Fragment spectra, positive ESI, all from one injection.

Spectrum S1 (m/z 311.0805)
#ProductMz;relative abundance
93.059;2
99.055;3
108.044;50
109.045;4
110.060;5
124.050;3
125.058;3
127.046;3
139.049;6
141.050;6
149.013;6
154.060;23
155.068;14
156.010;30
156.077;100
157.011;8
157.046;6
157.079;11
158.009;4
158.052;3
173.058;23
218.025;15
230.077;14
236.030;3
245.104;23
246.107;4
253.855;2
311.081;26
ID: [M+H]+ of C12H14N4O4S, probably Sulfadimethoxine, COc1cc(NS(=O)(=O)c2ccc(N)cc2)nc(OC)n1. Likely class: Benzene and substituted derivatives. (p = 0.77). Eluted at 228 s.
Annotated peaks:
108.044 C6H6NO+
110.060 C6H8NO+
154.060 C6H8N3O2+ (piece *Nc1cc(OC)nc(OC)n1)
155.068 C6H9N3O2+•
156.010 C6H6NO2S+ (piece *S(=O)(=O)c1ccc(N)cc1)
156.077 C6H10N3O2+ (piece *Nc1cc(OC)nc(OC)n1)
173.058 C9H7N3O+•
218.025 C9H6N4OS+•
245.104 C12H13N4O2+ (H2O2S lost)
311.081 C12H15N4O4S+ (precursor)
Candidates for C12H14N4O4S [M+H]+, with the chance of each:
Sulfadimethoxine, COc1cc(NS(=O)(=O)c2ccc(N)cc2)nc(OC)n1 (0.77)
sulphamoprine, COc1cc(OC)nc(NS(=O)(=O)c2ccc(N)cc2)n1 (0.09)
Sulfadoxine, COc1ncnc(NS(=O)(=O)c2ccc(N)cc2)c1OC (0.05)
other (0.09)

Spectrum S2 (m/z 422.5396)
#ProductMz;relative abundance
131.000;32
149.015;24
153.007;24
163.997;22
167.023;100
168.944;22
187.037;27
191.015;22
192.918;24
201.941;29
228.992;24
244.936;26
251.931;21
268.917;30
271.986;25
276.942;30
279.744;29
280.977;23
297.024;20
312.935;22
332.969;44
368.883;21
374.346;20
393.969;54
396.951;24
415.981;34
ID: Reads as inorganic or metal-containing ion. (p = 0.65). Eluted at 290 s.

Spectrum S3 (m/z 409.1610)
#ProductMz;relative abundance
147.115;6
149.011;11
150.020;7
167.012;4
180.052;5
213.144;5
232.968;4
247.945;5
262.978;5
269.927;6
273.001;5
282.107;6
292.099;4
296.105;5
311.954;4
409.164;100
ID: Best ion formula, uncertain: C22H26NaO6+. This scan alone may not settle the call. Eluted at 302 s.

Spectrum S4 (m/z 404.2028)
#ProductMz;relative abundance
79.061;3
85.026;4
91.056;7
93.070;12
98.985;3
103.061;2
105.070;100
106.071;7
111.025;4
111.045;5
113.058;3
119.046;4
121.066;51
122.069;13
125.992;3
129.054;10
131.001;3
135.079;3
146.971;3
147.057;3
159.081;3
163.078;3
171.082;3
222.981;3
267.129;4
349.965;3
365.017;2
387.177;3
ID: Best ion formula, uncertain: C20H31NNaO6+. This ion alone may not settle the call. (p = 0.55). Eluted at 315 s.
Annotated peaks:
93.070 C7H9+
105.070 C8H9+
111.045 C6H7O2+
121.066 C8H9O+
129.054 C6H9O3+

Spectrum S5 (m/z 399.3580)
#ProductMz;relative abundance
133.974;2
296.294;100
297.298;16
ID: Likely pendecamaine, CCCCCCCCCCCCCCCC(=O)NCCC[N+](C)(C)CC(=O)[O-] or a close isomer (C23H46N2O3, [M+H]+). Likely class: Carboxylic acids and derivatives. (p = 0.80). Eluted at 389 s.
Annotated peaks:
296.294 C19H38NO+ (C4H9NO2 lost)
Candidates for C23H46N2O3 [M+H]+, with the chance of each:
pendecamaine, CCCCCCCCCCCCCCCC(=O)NCCC[N+](C)(C)CC(=O)[O-] (0.80)
other (0.20)

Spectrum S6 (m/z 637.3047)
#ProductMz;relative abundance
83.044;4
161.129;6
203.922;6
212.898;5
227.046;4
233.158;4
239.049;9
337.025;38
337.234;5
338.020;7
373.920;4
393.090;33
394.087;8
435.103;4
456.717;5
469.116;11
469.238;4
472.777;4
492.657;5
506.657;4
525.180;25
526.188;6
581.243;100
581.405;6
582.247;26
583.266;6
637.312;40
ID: Best ion formula, uncertain: C33H51O8P2+. (p = 0.58). Eluted at 487 s.
Annotated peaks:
337.025 C18H10O5P+
469.116 C21H27O8P2+ (C12H24 lost)
469.238 C31H33O4+ (C2H18O4P2 lost)
525.180 C25H35O8P2+ (C8H16 lost)
581.243 C29H43O8P2+ (C4H8 lost)
Candidates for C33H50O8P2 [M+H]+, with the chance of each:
CC(C)(C)c1ccc(OP2(=O)OCC3(CO2)COP(=O)(Oc2ccc(C(C)(C)C)cc2C(C)(C)C)OC3)c(C(C)(C)C)c1 (0.47)
other (0.53)

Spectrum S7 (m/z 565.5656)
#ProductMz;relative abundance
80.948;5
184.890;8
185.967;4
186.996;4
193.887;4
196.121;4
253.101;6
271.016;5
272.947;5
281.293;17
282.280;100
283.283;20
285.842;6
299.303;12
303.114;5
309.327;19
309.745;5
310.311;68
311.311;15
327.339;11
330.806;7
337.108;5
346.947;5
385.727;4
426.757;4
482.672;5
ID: Likely N-[2-(hexadecanoylamino)ethyl]octadecanamide, CCCCCCCCCCCCCCCCCC(=O)NCCNC(=O)CCCCCCCCCCCCCCC or a close isomer (C36H72N2O2, [M+H]+). Likely class: Fatty Acyls. This scan alone may not settle the call. (p = 0.74). Eluted at 529 s.
Annotated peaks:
281.293 C18H37N2+
282.280 C18H36NO+
309.327 C20H41N2+
310.311 C20H40NO+
Candidates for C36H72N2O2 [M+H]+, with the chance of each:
N-[2-(hexadecanoylamino)ethyl]octadecanamide, CCCCCCCCCCCCCCCCCC(=O)NCCNC(=O)CCCCCCCCCCCCCCC (0.74)
other (0.26)

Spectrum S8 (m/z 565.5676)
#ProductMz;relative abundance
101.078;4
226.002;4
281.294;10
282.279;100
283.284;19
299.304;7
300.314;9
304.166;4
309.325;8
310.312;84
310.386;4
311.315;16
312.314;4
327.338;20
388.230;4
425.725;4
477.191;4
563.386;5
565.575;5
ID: Likely N-[2-(hexadecanoylamino)ethyl]octadecanamide, CCCCCCCCCCCCCCCCCC(=O)NCCNC(=O)CCCCCCCCCCCCCCC or a close isomer (C36H72N2O2, [M+H]+). Likely class: Fatty Acyls. This scan alone may not settle the call. (p = 0.74). Eluted at 536 s.
Annotated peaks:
281.294 C18H37N2+
282.279 C18H36NO+
299.304 C18H39N2O+
309.325 C20H41N2+
327.338 C20H43N2O+
Candidates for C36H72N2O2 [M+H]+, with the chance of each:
N-[2-(hexadecanoylamino)ethyl]octadecanamide, CCCCCCCCCCCCCCCCCC(=O)NCCNC(=O)CCCCCCCCCCCCCCC (0.74)
other (0.26)

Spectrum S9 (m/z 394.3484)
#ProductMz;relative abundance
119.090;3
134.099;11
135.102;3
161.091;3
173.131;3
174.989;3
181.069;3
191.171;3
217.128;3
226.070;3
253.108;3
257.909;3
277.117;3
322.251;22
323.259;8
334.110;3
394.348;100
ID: Tentatively DODPA, CC(C)(C)CC(C)(C)c1ccc(Nc2ccc(C(C)(C)CC(C)(C)C)cc2)cc1 (C28H43N, [M+H]+). Eluted at 582 s.

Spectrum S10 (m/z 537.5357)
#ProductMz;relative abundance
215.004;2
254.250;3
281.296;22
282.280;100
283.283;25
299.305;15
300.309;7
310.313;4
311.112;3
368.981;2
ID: C34H69N2O2+; most likely C34H68N2O2 as [M+H]+. No structure assigned. This scan alone may not settle the call. (p = 0.93). Eluted at 670 s.
Annotated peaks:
281.296 C18H37N2+
282.280 C18H36NO+
299.305 C18H39N2O+
Candidates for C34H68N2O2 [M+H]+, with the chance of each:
N-[2-(hexadecanoylamino)ethyl]hexadecanamide, CCCCCCCCCCCCCCCC(=O)NCCNC(=O)CCCCCCCCCCCCCCC (0.45)
other (0.55)

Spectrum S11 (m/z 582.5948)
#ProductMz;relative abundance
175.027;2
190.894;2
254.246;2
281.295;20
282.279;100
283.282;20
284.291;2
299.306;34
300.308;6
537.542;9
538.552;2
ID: Tentatively N-[2-(hexadecanoylamino)ethyl]octadecanamide, CCCCCCCCCCCCCCCCCC(=O)NCCNC(=O)CCCCCCCCCCCCCCC or a related isomer (C36H72N2O2, [M+NH4]+). This scan alone may not settle the call. (p = 0.67). Eluted at 670 s.
Annotated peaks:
281.295 C18H37N2+
282.279 C18H36NO+
299.306 C18H39N2O+
Candidates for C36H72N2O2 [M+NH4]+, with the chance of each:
N-[2-(hexadecanoylamino)ethyl]octadecanamide, CCCCCCCCCCCCCCCCCC(=O)NCCNC(=O)CCCCCCCCCCCCCCC (0.67)
other (0.33)

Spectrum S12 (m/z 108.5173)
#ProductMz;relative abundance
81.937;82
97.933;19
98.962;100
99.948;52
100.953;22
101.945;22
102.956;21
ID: Reads as inorganic or metal-containing ion. (p = 0.80). Eluted at 733 s.

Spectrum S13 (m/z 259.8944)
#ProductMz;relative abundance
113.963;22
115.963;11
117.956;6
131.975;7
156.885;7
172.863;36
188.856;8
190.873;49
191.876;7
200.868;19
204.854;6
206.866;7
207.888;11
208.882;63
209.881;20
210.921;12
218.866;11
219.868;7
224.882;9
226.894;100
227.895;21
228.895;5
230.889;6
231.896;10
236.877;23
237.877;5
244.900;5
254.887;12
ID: Reads as inorganic or metal-containing ion. (p = 0.80). Eluted at 733 s.

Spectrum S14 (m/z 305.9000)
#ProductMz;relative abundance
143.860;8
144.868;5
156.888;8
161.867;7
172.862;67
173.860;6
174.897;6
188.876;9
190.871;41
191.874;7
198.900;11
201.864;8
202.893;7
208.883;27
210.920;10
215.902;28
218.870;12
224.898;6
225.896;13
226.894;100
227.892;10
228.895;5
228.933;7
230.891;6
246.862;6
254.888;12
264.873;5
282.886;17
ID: Reads as inorganic or metal-containing ion. (p = 0.80). Eluted at 738 s.

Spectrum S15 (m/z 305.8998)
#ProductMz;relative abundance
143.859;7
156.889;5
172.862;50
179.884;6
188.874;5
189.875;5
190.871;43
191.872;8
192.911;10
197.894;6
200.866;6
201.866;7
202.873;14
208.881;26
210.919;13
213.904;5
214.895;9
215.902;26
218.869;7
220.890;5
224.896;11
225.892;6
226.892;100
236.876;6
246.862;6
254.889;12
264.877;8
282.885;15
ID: Reads as inorganic or metal-containing ion. (p = 0.80). Eluted at 739 s.

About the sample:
Instrument: impact
Run type: blank
Method: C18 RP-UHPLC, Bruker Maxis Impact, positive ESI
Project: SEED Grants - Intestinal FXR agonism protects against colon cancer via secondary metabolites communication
